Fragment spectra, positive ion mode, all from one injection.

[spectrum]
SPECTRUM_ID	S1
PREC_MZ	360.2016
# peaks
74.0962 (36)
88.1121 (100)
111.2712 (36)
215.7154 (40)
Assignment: Tentative composition C17H30NO7+. This scan alone may not settle the call. The spectrum may be mixed. Retention 28.2 min. CE 30.
Annotated peaks: 74.0962 = C4H12N+; 88.1121 = C5H14N+

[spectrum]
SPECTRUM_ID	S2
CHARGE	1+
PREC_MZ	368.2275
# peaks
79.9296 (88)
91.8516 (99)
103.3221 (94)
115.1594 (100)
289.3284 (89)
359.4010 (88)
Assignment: Tentative composition C16H34NO8+. Another ion of the same compound would help confirm this. Much of the strong signal is not assigned to this ion. Retention 28.2 min. CE 30.

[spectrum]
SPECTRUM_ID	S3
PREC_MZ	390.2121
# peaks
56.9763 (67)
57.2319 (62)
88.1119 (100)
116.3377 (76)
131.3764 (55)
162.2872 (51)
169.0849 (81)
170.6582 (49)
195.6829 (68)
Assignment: Tentative composition C18H32NO8+. This scan alone may not settle the call. Much of the strong signal is not assigned to this ion. The spectrum may be mixed. Retention 28.2 min. CE 30.

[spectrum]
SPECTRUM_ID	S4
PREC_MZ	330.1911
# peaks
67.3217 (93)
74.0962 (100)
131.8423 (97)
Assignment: Tentative composition C16H28NO6+. This scan alone may not settle the call. Much of the strong signal is not assigned to this ion. The spectrum may be mixed. Retention 28.2 min. CE 30.

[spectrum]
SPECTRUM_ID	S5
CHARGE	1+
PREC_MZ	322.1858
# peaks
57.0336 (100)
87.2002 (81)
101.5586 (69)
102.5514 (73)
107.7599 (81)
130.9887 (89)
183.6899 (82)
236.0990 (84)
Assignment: Tentative composition C14H28NO7+. Another ion of the same compound would help confirm this. Much of the strong signal is not assigned to this ion. Retention 28.2 min. CE 30.

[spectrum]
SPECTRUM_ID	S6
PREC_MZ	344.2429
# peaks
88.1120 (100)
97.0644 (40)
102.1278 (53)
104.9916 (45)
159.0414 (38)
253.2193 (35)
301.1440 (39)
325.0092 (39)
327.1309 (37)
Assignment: Tentative composition C18H34NO5+. Much of the strong signal is not assigned to this ion. The spectrum may be mixed. Retention 28.2 min. CE 30.

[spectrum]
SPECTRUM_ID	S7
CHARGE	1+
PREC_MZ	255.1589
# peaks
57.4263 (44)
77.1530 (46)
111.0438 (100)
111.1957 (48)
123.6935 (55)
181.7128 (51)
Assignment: Composition C14H23O4+; not identified further. This scan alone may not settle the call. Much of the strong signal is not assigned to this ion. Retention 28.2 min. CE 30.

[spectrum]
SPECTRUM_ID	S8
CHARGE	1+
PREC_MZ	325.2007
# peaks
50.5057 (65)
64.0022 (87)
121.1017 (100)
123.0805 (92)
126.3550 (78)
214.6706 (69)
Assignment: Composition C18H29O5+; not identified further. This scan alone may not settle the call. Much of the strong signal is not assigned to this ion. The spectrum may be mixed. Retention 28.2 min. CE 30.

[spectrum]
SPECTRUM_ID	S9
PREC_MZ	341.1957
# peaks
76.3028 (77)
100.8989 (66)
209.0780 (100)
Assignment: Tentative composition C18H29O6+. This scan alone may not settle the call. Much of the strong signal is not assigned to this ion. The spectrum may be mixed. Retention 28.2 min. CE 30.

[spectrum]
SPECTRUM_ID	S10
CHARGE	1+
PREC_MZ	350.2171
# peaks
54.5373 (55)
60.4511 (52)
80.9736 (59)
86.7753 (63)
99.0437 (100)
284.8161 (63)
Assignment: Composition C16H32NO7+; not identified further. This scan alone may not settle the call. Much of the strong signal is not assigned to this ion. Retention 28.2 min. CE 30.

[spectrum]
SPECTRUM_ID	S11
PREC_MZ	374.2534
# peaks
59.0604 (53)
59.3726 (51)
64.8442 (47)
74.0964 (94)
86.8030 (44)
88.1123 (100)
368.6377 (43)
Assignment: Tentative composition C19H36NO6+. This scan alone may not settle the call. Much of the strong signal is not assigned to this ion. The spectrum may be mixed. Retention 28.2 min. CE 30.

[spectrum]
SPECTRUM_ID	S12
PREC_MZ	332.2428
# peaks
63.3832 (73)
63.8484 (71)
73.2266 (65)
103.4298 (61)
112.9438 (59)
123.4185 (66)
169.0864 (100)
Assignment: Tentative composition C17H34NO5+. This scan alone may not settle the call. Much of the strong signal is not assigned to this ion. The spectrum may be mixed. Retention 28.2 min. CE 30.

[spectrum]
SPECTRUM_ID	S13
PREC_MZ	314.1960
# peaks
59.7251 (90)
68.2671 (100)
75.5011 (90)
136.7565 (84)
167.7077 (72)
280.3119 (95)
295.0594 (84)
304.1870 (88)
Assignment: Tentative composition C16H28NO5+. Much of the strong signal is not assigned to this ion. The spectrum may be mixed. Retention 28.2 min. CE 30.

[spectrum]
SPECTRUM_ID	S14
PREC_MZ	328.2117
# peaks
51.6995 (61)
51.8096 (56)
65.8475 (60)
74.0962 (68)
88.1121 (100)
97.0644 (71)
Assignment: Composition C17H30NO5+; not identified further. The spectrum may be mixed. Retention 28.2 min. CE 30.
Annotated peaks: 74.0962 = C4H12N+; 88.1121 = C5H14N+; 97.0644 = C6H9O+

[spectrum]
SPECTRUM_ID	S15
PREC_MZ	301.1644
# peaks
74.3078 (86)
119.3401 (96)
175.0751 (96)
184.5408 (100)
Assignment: Composition C15H25O6+; not identified further. Another ion of the same compound would help confirm this. Much of the strong signal is not assigned to this ion. Retention 28.2 min. CE 30.

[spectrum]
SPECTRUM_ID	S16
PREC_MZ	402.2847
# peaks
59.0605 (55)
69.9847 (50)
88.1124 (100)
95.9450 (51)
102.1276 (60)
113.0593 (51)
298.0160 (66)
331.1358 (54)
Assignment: Tentative composition C21H40NO6+. Much of the strong signal is not assigned to this ion. The spectrum may be mixed. Retention 28.2 min. CE 30.

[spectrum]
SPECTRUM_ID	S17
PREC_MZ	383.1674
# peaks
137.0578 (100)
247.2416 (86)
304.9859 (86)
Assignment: Composition C17H28NaO8+; not identified further. Another ion of the same compound would help confirm this. The spectrum may be mixed. Retention 28.2 min. CE 30.

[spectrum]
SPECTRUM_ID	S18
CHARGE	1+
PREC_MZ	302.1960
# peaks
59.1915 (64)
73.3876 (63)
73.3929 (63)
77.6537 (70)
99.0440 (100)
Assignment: Composition C15H28NO5+; not identified further. This scan alone may not settle the call. Much of the strong signal is not assigned to this ion. Retention 28.2 min. CE 30.

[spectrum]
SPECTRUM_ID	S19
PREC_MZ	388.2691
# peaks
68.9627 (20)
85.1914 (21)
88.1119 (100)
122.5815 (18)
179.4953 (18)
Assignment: Tentative composition C20H38NO6+. This scan alone may not settle the call. The spectrum may be mixed. Retention 28.2 min. CE 30.
Annotated peaks: 88.1119 = C5H14N+

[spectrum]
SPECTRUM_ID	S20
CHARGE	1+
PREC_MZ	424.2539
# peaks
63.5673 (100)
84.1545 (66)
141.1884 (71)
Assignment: Tentative composition C19H38NO9+. Another ion of the same compound would help confirm this. Much of the strong signal is not assigned to this ion. Retention 28.3 min. CE 30.

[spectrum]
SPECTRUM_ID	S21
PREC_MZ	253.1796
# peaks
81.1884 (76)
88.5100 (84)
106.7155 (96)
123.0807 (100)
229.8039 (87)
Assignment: Tentative composition C15H25O3+. This scan alone may not settle the call. Much of the strong signal is not assigned to this ion. The spectrum may be mixed. Retention 28.3 min. CE 30.

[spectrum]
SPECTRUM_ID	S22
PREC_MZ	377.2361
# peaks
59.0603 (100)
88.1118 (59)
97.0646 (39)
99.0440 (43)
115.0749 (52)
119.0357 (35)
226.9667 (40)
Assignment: Tentative composition C18H34NO7+. What was isolated is the M+1 isotope of that ion. The spectrum may be mixed. Retention 28.3 min. CE 30.

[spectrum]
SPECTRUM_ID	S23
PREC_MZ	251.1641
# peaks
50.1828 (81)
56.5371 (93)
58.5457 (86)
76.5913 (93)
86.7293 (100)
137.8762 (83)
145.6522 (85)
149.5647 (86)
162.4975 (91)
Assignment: Composition C15H23O3+; not identified further. This scan alone may not settle the call. Much of the strong signal is not assigned to this ion. The spectrum may be mixed. Retention 28.3 min. CE 30.

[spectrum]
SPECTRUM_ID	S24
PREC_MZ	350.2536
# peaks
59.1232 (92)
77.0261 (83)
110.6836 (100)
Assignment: Tentative composition C17H36NO6+. This scan alone may not settle the call. Much of the strong signal is not assigned to this ion. The spectrum may be mixed. Retention 28.3 min. CE 30.

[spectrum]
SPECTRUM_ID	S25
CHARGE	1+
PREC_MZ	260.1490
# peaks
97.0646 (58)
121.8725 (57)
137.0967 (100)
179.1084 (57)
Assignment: Tentative composition C12H22NO5+. Retention 28.3 min. CE 30.
Annotated peaks: 97.0646 = C6H9O+; 137.0967 = C9H13O+

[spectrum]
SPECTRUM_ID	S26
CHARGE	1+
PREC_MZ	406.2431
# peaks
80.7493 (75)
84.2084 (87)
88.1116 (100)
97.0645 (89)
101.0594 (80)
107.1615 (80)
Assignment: Tentative composition C19H36NO8+. Retention 28.3 min. CE 30.
Annotated peaks: 88.1116 = C5H14N+; 97.0645 = C6H9O+; 101.0594 = C5H9O2+

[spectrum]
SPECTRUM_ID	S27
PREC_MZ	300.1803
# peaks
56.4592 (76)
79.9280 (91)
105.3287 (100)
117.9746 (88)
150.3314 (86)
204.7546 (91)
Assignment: Tentative composition C15H26NO5+. This scan alone may not settle the call. Much of the strong signal is not assigned to this ion. Retention 28.3 min. CE 30.

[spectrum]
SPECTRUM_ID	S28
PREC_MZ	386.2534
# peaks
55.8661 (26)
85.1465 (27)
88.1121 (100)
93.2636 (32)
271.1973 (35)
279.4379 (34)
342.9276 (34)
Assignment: Tentative composition C20H36NO6+. Much of the strong signal is not assigned to this ion. The spectrum may be mixed. Retention 28.3 min. CE 30.

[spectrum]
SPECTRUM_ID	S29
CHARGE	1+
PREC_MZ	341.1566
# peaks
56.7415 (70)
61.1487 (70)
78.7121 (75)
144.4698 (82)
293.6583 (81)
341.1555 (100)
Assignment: Composition C15H26NaO7+; not identified further. Another ion of the same compound would help confirm this. Much of the strong signal is not assigned to this ion. The spectrum may be mixed. Retention 28.3 min. CE 30.

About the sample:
Sample origin: Caenorhabditis elegans
Mass spectrometer: Thermo Orbitrap ID-X Tribrid
Study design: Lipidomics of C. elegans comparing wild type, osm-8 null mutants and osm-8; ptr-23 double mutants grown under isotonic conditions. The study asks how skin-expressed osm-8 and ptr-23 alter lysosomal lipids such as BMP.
Run details: medium: NGM plates with OP50, 51 mM NaCl; time: day 1 adult; material: whole worms (day 1 adults); genotype: wild type; method: positive mode lipidomics, C18
Study: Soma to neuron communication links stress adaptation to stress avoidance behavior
